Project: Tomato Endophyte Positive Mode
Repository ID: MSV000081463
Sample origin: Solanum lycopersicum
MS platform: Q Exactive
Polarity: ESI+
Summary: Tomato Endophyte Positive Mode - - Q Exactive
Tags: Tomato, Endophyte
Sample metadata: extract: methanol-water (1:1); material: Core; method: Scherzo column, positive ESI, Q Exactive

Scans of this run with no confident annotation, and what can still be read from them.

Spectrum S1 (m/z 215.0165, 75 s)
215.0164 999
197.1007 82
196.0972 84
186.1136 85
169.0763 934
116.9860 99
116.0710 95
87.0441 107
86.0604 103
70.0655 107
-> Likely inorganic or metal-containing ion. A better scan would help confirm this.

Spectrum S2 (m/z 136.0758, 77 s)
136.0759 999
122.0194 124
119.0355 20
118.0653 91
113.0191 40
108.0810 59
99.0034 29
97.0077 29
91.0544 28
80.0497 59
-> Ion formula C8H10NO+; adduct and structure open.
Peak formulas, by exact mass: 80.0497 = C5H6N+ loss of C3H4O; 91.0544 = C7H7+ loss of CH3NO; 108.0810 = C7H10N+ loss of CO; 118.0653 = C8H8N+ loss of H2O; 136.0759 = C8H10NO+ precursor

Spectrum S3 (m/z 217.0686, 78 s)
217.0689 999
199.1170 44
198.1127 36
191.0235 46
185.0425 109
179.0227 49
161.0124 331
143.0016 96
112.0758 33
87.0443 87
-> Ion formula C7H14NaO6+; adduct and structure open. A better scan would help confirm this.

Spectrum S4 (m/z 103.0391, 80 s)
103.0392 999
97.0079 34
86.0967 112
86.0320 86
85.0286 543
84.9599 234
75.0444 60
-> Mass differences fit H2O to 85.0286, CO to 75.0444. Low-mass fragments fit 85.0286 C4H5O2+, 75.0444 C3H7O2+. No formula scored well. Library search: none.

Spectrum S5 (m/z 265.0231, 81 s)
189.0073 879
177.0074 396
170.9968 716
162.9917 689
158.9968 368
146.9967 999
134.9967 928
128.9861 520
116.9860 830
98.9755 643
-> Likely calcium adduct ion: CaC7H13O8+.

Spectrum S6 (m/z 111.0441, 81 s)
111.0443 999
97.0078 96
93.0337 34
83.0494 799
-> Ion C6H7O2+, likely [M+H]+ of C6H6O2; structure open.
Ranked candidates for C6H6O2 [M+H]+: Hydroquinone, Oc1ccc(O)cc1 0.09; Resorcinol, Oc1cccc(O)c1 0.06; Catechol, Oc1ccccc1O 0.06; 5-Methylfurfural, Cc1ccc(C=O)o1 0.04; something else 0.75
Peak formulas, by exact mass: 83.0494 = C5H7O+ loss of CO; 93.0337 = C6H5O+ loss of H2O; 111.0443 = C6H7O2+ precursor

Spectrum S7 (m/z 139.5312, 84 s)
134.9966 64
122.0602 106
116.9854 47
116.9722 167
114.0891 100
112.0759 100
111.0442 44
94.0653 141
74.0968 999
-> No formula scored well. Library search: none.

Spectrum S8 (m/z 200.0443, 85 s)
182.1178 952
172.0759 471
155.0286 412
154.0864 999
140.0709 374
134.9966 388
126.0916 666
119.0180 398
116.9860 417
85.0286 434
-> No formula scored well. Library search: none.
